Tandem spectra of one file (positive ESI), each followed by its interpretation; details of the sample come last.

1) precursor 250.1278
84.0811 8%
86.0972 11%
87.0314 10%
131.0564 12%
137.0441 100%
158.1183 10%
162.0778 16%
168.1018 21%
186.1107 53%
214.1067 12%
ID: Tentative composition C10H20NO6+. Estimated probability 0.69. Retention 20 s.
Assigned peaks: 84.0811: C5H10N+; 137.0441: C4H9O5+; 168.1018: C9H14NO2+; 186.1107: C9H16NO3+; 214.1067: C10H16NO4+
Structure candidates for C10H19NO6 [M+H]+, most likely first: CC(C)C(NCC(=O)C(O)C(O)CO)C(=O)O, p=0.41; none of these, p=0.59

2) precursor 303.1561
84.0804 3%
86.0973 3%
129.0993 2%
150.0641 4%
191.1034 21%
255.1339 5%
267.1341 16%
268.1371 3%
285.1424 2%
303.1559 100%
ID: Likely formula C14H18N6O2 ([M+H]+, ion C14H19N6O2+). Estimated probability 0.87. Retention 37 s.
Assigned peaks: 84.0804: C5H10N+; 191.1034: C8H11N6+; 255.1339: C13H15N6+; 267.1341: C14H15N6+; 285.1424: C14H17N6O+; 303.1559: C14H19N6O2+ (precursor)
Structure candidates for C14H18N6O2 [M+H]+, most likely first: Nc1nc(NC2CC2)c2ncn(C=C3CC3(CO)CO)c2n1, p=0.31; C=CCNc1nc(N)nc2c1ncn2C=C1CC1(CO)CO, p=0.05; none of these, p=0.64

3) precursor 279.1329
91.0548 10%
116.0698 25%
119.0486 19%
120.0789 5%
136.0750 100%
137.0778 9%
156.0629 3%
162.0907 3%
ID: [M+H]+ of C14H18N2O4; probably tyrosyl-proline, NC(Cc1ccc(O)cc1)C(=O)N1CCCC1C(=O)O or a near isomer. Estimated probability 0.77. Retention 42 s.
Assigned peaks: 91.0548: C7H7+; 116.0698: C5H10NO2+; 119.0486: C8H7O+; 120.0789: C8H10N+; 136.0750: C8H10NO+
Structure candidates for C14H18N2O4 [M+H]+, most likely first: tyrosyl-proline, NC(Cc1ccc(O)cc1)C(=O)N1CCCC1C(=O)O, p=0.77; none of these, p=0.23

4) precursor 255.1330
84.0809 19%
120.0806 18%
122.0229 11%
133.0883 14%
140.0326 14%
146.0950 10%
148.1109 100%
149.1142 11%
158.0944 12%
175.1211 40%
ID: Likely formula C12H18N2O4 ([M+H]+, ion C12H19N2O4+). Estimated probability 0.87. Retention 44 s.
Assigned peaks: 84.0809: C5H10N+; 120.0806: C8H10N+; 122.0229: C6H4NO2+; 133.0883: C9H11N+•; 140.0326: C6H6NO3+; 146.0950: C10H12N+; 148.1109: C10H14N+; 158.0944: C11H12N+; 175.1211: C11H15N2+
Structure candidates for C12H18N2O4 [M+H]+, most likely first: pyrraline, NC(CCCCn1c(C=O)ccc1CO)C(=O)O, p=0.30; none of these, p=0.70

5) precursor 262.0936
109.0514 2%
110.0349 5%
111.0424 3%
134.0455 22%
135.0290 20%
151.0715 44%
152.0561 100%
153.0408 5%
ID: Likely formula C11H11N5O3 ([M+H]+, ion C11H12N5O3+). Estimated probability 0.74. Retention 48 s.
Assigned peaks: 110.0349: C4H4N3O+; 134.0455: C5H4N5+; 135.0290: C5H3N4O+; 152.0561: C5H6N5O+; 153.0408: C5H5N4O2+

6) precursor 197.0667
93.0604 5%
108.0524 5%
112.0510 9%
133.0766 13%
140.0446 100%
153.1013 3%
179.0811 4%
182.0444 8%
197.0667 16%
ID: [M+H]+ of C7H8N4O3; best candidate, uncertain: 1,7-dimethyluric acid, Cn1c(=O)[nH]c2[nH]c(=O)n(C)c2c1=O. Estimated probability 0.57. Retention 51 s.
Assigned peaks: 140.0446: C5H6N3O2+; 197.0667: C7H9N4O3+ (precursor)
Structure candidates for C7H8N4O3 [M+H]+, most likely first: 1,7-dimethyluric acid, Cn1c(=O)[nH]c2[nH]c(=O)n(C)c2c1=O, p=0.57; 6,8-dihydroxy-3,7-dimethylpurin-2-one, Cn1c(=O)[nH]c(=O)c2c1[nH]c(=O)n2C, p=0.03; none of these, p=0.40

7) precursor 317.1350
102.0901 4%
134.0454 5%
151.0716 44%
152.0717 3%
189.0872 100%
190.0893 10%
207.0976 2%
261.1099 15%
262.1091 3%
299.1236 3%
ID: No confident match or formula. Retention 133 s.

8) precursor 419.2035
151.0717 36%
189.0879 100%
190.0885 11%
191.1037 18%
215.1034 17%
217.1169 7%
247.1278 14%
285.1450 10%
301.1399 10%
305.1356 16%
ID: Unknown. Retention 161 s.

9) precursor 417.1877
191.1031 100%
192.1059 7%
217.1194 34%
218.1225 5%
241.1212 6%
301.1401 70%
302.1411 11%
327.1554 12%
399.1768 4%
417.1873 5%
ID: No annotation. Retention 163 s.

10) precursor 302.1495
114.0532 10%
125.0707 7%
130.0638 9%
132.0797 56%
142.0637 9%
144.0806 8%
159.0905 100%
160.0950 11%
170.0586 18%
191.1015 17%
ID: [M+H]+ of C16H19N3O3; probably trp-pro, NC(Cc1c[nH]c2ccccc12)C(=O)N1CCCC1C(=O)O or a near isomer. Estimated probability 0.82. Retention 163 s.
Assigned peaks: 114.0532: C5H8NO2+; 125.0707: C6H9N2O+; 130.0638: C9H8N+; 132.0797: C9H10N+; 142.0637: C10H8N+; 144.0806: C10H10N+; 159.0905: C10H11N2+; 170.0586: C11H8NO+
Structure candidates for C16H19N3O3 [M+H]+, most likely first: trp-pro, NC(Cc1c[nH]c2ccccc12)C(=O)N1CCCC1C(=O)O, p=0.82; none of these, p=0.18

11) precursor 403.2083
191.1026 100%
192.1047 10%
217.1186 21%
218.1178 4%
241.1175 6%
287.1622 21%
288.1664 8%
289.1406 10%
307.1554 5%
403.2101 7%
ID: Likely formula C19H26N6O4 ([M+H]+, ion C19H27N6O4+). Estimated probability 0.76. Retention 165 s.
Assigned peaks: 307.1554: C18H19N4O+; 403.2101: C19H27N6O4+ (precursor)

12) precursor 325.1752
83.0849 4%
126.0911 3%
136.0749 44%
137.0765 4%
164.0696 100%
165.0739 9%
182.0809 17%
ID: Tentative composition C16H25N2O5+. Another ion of the same compound would help confirm this. Estimated probability 0.76. Retention 204 s.
Assigned peaks: 83.0849: C6H11+; 136.0749: C8H10NO+; 164.0696: C9H10NO2+; 182.0809: C9H12NO3+

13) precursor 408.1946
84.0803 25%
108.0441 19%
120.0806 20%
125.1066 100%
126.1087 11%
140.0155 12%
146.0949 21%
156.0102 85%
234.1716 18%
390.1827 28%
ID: [M+H]+ of C20H29N3O4S; best candidate, uncertain: CC(C)(O)CN(CC(O)C(N)Cc1ccccc1)S(=O)(=O)c1ccc(N)cc1. Estimated probability 0.54. Retention 210 s.
Assigned peaks: 84.0803: C5H10N+; 108.0441: C6H6NO+; 120.0806: C8H10N+; 125.1066: C7H13N2+; 140.0155: C6H6NOS+; 146.0949: C10H12N+; 156.0102: C6H6NO2S+; 234.1716: C14H22N2O+•; 390.1827: C20H28N3O3S+
Structure candidates for C20H29N3O4S [M+H]+, most likely first: CC(C)(O)CN(CC(O)C(N)Cc1ccccc1)S(=O)(=O)c1ccc(N)cc1, p=0.54; none of these, p=0.46

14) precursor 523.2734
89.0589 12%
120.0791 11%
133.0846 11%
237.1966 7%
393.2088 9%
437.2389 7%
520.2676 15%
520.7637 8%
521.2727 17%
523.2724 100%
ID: Low-mass fragments fit 89.0589 C4H9O2+. Commonly read as 89.0589 (polyethylene glycol unit), though other structures fit. Retention 219 s.

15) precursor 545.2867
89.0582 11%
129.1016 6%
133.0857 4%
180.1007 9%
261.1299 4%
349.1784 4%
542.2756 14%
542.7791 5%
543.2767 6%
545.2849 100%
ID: Low-mass fragments fit 89.0582 C4H9O2+. Commonly read as 89.0582 (polyethylene glycol unit), though other structures fit. Retention 222 s.

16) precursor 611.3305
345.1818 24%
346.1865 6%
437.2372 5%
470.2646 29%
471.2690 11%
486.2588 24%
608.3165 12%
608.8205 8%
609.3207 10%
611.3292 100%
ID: Unassigned. Retention 225 s.

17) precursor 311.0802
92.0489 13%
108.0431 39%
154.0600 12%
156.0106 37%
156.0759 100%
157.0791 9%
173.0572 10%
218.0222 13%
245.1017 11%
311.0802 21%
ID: Likely Sulfadimethoxine, COc1cc(NS(=O)(=O)c2ccc(N)cc2)nc(OC)n1 (C12H14N4O4S, [M+H]+). Estimated probability 0.79. Retention 227 s.
Assigned peaks: 92.0489: C6H6N+ from *c1ccc(N)cc1; 108.0431: C6H6NO+; 154.0600: C6H8N3O2+ from *Nc1cc(OC)nc(OC)n1; 156.0106: C6H6NO2S+ from *S(=O)(=O)c1ccc(N)cc1; 156.0759: C6H10N3O2+ from *Nc1cc(OC)nc(OC)n1; 173.0572: C9H7N3O+•; 218.0222: C6H8N3O4S+ from *S(=O)(=O)Nc1cc(OC)nc(OC)n1; 245.1017: C12H13N4O2+; 311.0802: C12H15N4O4S+ (precursor)
Structure candidates for C12H14N4O4S [M+H]+, most likely first: Sulfadimethoxine, COc1cc(NS(=O)(=O)c2ccc(N)cc2)nc(OC)n1, p=0.79; sulphamoprine, COc1cc(OC)nc(NS(=O)(=O)c2ccc(N)cc2)n1, p=0.09; Sulfadoxine, COc1ncnc(NS(=O)(=O)c2ccc(N)cc2)c1OC, p=0.05; none of these, p=0.07

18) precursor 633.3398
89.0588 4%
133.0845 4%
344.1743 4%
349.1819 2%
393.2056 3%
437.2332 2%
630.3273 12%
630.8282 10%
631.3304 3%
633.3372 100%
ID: Low-mass fragments fit 89.0588 C4H9O2+. Commonly read as 89.0588 (polyethylene glycol unit), though other structures fit. Retention 230 s.

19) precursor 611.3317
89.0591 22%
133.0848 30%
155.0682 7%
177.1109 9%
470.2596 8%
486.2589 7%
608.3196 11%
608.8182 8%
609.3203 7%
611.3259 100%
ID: Low-mass fragments fit 89.0591 C4H9O2+. Commonly read as 89.0591 (polyethylene glycol unit), though other structures fit. Retention 230 s.

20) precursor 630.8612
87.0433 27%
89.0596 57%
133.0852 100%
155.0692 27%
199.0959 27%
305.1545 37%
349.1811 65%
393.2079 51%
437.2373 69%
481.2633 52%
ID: Low-mass fragments fit 89.0596 C4H9O2+, 87.0433 C4H7O2+. Commonly read as 89.0596 (polyethylene glycol unit), though other structures fit. Retention 231 s.

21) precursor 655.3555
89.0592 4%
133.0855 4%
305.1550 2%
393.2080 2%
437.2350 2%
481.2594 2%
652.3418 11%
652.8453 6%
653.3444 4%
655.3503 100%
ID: Tentative composition C30H55O15+. This scan alone may not settle the call. Retention 232 s.

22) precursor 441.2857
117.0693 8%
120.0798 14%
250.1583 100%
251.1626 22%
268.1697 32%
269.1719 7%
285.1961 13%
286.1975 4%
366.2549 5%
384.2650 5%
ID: Likely formula C25H36N4O3 ([M+H]+, ion C25H37N4O3+). Estimated probability 0.89. Retention 233 s.
Assigned peaks: 117.0693: C9H9+; 120.0798: C8H10N+; 250.1583: C18H20N+; 268.1697: C18H22NO+; 285.1961: C18H25N2O+; 384.2650: C23H34N3O2+
Structure candidates for C25H36N4O3 [M+H]+, most likely first: CNC(=O)NC(C(=O)NC(Cc1ccccc1)CC(O)C(N)Cc1ccccc1)C(C)C (in silico), p=0.17; none of these, p=0.83

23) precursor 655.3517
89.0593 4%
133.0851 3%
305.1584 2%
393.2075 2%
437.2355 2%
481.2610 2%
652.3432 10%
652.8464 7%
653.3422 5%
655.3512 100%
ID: Tentative composition C30H55O15+. This scan alone may not settle the call. Retention 233 s.

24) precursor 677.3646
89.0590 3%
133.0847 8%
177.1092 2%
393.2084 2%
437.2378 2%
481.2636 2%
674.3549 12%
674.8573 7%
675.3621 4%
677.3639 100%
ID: Low-mass fragments fit 89.0590 C4H9O2+. Commonly read as 89.0590 (polyethylene glycol unit), though other structures fit. Retention 234 s.

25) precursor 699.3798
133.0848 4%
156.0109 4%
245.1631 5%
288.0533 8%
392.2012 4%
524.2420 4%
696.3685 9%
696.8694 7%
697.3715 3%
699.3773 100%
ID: Unassigned. Retention 237 s.

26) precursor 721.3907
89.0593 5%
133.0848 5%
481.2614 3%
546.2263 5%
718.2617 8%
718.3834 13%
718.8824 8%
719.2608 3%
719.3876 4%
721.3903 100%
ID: Tentative composition C43H53N4O6+. This scan alone may not settle the call. Retention 240 s.

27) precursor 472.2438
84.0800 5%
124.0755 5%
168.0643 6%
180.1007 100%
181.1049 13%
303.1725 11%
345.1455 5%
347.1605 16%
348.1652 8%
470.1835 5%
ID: Ranked ion formulas (unconfirmed): C23H39NO7P+ 0.21; C25H34N3O6+ 0.10. Low-mass fragments fit 84.0800 C5H10N+. Retention 245 s.

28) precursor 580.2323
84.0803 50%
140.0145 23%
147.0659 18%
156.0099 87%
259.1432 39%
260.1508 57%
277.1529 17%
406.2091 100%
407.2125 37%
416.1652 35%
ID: Tentative composition C27H38N3O9S+. Estimated probability 0.55. Retention 255 s.
Assigned peaks: 84.0803: C5H10N+; 147.0659: C9H9NO+•; 156.0099: C6H6NO2S+; 259.1432: C15H19N2O2+; 260.1508: C15H20N2O2+•; 277.1529: C15H21N2O3+; 406.2091: C24H28N3O3+
Structure candidates for C27H37N3O9S [M+H]+, most likely first: CC(C)(O)CN(CC(O)C(Cc1ccccc1)NC(=O)OC1COC2OCC(O)C12)S(=O)(=O)c1ccc(N)cc1 (in silico), p=0.15; none of these, p=0.85

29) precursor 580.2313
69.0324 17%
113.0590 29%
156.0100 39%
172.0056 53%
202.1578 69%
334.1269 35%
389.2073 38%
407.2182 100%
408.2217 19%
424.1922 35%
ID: Tentative composition C27H38N3O9S+. Estimated probability 0.58. Retention 258 s.
Assigned peaks: 69.0324: C4H5O+; 113.0590: C6H9O2+; 156.0100: C6H6NO2S+; 172.0056: C6H6NO3S+; 202.1578: C14H20N+

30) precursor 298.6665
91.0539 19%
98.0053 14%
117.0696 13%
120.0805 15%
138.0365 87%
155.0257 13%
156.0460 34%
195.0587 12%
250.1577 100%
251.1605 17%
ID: Low-mass fragments fit 91.0539 C7H7+. Commonly read as 91.0539 (benzyl or tropylium), though other structures fit. Retention 260 s.

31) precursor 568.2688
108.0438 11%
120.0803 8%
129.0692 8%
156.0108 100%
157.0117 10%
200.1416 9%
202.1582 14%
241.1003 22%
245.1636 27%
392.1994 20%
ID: Tentative composition C27H42N3O8S+. Estimated probability 0.70. Retention 263 s.
Assigned peaks: 108.0438: C6H6NO+; 120.0803: C8H10N+; 129.0692: C10H9+; 156.0108: C6H6NO2S+; 200.1416: C14H18N+; 202.1582: C14H20N+; 245.1636: C15H21N2O+

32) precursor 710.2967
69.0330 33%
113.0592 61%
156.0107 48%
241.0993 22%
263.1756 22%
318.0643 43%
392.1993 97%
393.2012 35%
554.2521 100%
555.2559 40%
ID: Unassigned. Retention 264 s.

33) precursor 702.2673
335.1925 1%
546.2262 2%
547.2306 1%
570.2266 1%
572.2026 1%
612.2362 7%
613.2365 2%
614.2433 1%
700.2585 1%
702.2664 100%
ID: Ranked ion formulas (unconfirmed): C40H41NNaO9+ 0.10. Precursor loses C5H8O4 to 570.2266. Retention 276 s.

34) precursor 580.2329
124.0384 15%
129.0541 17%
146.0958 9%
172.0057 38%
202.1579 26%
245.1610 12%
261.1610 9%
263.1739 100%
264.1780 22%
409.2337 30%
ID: Tentative composition C27H38N3O9S+. Estimated probability 0.58. Retention 277 s.
Assigned peaks: 124.0384: C6H6NO2+; 129.0541: C6H9O3+; 146.0958: C10H12N+; 172.0057: C6H6NO3S+; 202.1579: C14H20N+; 263.1739: C15H23N2O2+

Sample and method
Organism: Homo sapiens
Mass spectrometer: maXis
Preparation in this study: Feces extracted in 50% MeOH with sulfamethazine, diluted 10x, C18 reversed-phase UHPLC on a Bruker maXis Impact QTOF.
Method: C18 RP-UHPLC, Bruker maXis Impact
Extract: 50% methanol
Treatment: no buffer
Material: feces
Clinical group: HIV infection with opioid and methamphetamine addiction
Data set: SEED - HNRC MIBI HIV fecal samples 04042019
